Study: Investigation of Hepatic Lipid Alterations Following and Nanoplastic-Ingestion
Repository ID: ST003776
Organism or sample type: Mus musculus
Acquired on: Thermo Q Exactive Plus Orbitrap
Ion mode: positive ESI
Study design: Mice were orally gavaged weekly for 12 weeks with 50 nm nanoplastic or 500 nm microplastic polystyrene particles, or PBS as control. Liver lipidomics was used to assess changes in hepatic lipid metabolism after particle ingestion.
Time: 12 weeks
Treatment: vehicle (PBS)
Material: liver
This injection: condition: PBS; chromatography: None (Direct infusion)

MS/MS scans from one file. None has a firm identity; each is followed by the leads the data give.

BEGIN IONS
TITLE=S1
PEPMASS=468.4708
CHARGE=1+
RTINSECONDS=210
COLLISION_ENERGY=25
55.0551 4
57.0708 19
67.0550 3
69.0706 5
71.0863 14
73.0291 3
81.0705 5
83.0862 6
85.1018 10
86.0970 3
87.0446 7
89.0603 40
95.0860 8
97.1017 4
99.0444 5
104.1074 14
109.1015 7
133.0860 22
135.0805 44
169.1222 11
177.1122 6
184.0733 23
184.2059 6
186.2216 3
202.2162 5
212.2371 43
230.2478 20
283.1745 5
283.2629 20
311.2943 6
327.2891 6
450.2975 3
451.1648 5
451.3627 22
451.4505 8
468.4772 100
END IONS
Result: Low-mass fragments fit 104.1074 C5H14NO+, 99.0444 C5H7O2+, 97.1017 C7H13+, 95.0860 C7H11+, 89.0603 C4H9O2+, 87.0446 C4H7O2+, 86.0970 C5H12N+, 85.1018 C6H13+, 83.0862 C6H11+, 81.0705 C6H9+, 73.0291 C3H5O2+, 71.0863 C5H11+, 69.0706 C5H9+, 67.0550 C5H7+, 57.0708 C4H9+, 55.0551 C4H7+. Often a marker: 104.1074 (choline), 89.0603 (polyethylene glycol unit); isomers are possible. Formula: undetermined. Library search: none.

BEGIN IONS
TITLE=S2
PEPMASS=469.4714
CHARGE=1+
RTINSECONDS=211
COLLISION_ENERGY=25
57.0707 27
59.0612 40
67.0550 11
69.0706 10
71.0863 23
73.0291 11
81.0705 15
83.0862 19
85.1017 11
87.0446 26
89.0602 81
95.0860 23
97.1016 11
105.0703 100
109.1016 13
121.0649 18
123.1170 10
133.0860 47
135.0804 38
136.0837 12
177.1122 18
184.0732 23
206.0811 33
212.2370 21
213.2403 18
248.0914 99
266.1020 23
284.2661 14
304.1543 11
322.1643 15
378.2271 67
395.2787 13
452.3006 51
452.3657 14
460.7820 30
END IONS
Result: Low-mass fragments fit 109.1016 C8H13+, 105.0703 C8H9+, 97.1016 C7H13+, 95.0860 C7H11+, 89.0602 C4H9O2+, 87.0446 C4H7O2+, 85.1017 C6H13+, 83.0862 C6H11+, 81.0705 C6H9+, 73.0291 C3H5O2+, 71.0863 C5H11+, 69.0706 C5H9+, 67.0550 C5H7+, 59.0612 C2H7N2+, 57.0707 C4H9+. Often a marker: 89.0602 (polyethylene glycol unit); isomers are possible. Formula: undetermined. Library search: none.

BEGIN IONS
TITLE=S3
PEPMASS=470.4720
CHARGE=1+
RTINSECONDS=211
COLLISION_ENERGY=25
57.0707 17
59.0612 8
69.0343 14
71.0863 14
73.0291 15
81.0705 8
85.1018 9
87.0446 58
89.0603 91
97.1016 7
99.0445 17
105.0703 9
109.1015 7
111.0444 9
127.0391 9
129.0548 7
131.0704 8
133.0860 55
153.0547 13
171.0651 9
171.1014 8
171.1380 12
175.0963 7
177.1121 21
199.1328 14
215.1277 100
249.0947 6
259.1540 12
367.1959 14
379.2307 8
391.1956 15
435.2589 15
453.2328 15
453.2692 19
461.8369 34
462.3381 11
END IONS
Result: Low-mass fragments fit 111.0444 C6H7O2+, 109.1015 C8H13+, 105.0703 C8H9+, 99.0445 C5H7O2+, 97.1016 C7H13+, 89.0603 C4H9O2+, 87.0446 C4H7O2+, 85.1018 C6H13+, 81.0705 C6H9+, 73.0291 C3H5O2+, 71.0863 C5H11+, 69.0343 C4H5O+, 59.0612 C2H7N2+, 57.0707 C4H9+. Often a marker: 89.0603 (polyethylene glycol unit); isomers are possible. Formula: undetermined. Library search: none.

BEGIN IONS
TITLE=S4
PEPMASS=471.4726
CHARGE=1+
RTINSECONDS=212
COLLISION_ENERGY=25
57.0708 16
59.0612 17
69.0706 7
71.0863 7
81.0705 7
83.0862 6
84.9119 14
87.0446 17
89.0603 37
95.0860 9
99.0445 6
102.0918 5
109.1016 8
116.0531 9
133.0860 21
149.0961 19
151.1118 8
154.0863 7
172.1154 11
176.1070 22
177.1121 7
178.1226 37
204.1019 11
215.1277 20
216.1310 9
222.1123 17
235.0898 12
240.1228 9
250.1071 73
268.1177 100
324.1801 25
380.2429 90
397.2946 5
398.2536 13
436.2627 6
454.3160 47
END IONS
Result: Low-mass fragments fit 109.1016 C8H13+, 102.0918 C5H12NO+, 99.0445 C5H7O2+, 95.0860 C7H11+, 89.0603 C4H9O2+, 87.0446 C4H7O2+, 83.0862 C6H11+, 81.0705 C6H9+, 71.0863 C5H11+, 69.0706 C5H9+, 59.0612 C2H7N2+. Often a marker: 89.0603 (polyethylene glycol unit); isomers are possible. Formula: undetermined. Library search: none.

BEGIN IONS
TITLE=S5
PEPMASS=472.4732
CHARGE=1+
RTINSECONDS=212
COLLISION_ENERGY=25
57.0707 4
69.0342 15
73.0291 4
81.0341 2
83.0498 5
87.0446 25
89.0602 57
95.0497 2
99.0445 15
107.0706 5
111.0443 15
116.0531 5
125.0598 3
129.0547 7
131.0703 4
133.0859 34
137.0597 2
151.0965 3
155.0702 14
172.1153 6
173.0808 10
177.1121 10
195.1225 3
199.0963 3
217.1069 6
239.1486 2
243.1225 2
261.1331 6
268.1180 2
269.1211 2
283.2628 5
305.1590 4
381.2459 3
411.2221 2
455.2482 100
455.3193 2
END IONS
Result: Low-mass fragments fit 99.0445 C5H7O2+, 89.0602 C4H9O2+, 87.0446 C4H7O2+, 83.0498 C5H7O+, 69.0342 C4H5O+. Often a marker: 89.0602 (polyethylene glycol unit); isomers are possible. Formula: undetermined. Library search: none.

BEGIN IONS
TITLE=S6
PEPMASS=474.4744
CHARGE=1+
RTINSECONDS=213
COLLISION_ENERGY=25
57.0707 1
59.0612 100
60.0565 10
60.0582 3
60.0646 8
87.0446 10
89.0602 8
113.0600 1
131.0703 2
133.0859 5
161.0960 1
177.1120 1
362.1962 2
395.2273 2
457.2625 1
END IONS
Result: Low-mass fragments fit 89.0602 C4H9O2+, 87.0446 C4H7O2+, 59.0612 C2H7N2+. Formula: undetermined. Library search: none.

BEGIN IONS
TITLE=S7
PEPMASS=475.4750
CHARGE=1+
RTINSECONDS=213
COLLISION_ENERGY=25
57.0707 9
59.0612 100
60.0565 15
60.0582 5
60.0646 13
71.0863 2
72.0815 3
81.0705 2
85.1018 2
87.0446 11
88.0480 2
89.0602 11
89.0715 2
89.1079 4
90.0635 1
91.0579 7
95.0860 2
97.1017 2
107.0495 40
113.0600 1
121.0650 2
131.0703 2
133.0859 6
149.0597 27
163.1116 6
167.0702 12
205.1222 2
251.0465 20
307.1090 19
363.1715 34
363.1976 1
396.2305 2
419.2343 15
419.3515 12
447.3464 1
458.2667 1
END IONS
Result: Low-mass fragments fit 107.0495 C7H7O+, 89.0602 C4H9O2+, 87.0446 C4H7O2+, 59.0612 C2H7N2+, 57.0707 C4H9+. Formula: undetermined. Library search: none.

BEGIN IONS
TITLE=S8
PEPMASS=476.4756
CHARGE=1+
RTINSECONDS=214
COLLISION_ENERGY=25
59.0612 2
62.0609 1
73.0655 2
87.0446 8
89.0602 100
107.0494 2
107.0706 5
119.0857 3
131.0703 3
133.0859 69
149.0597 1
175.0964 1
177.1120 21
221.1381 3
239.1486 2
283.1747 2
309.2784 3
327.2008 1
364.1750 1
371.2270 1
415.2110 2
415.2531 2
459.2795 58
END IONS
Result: Low-mass fragments fit 107.0706 C4H11O3+, 89.0602 C4H9O2+, 87.0446 C4H7O2+. Often a marker: 89.0602 (polyethylene glycol unit); isomers are possible. Formula: undetermined. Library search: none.
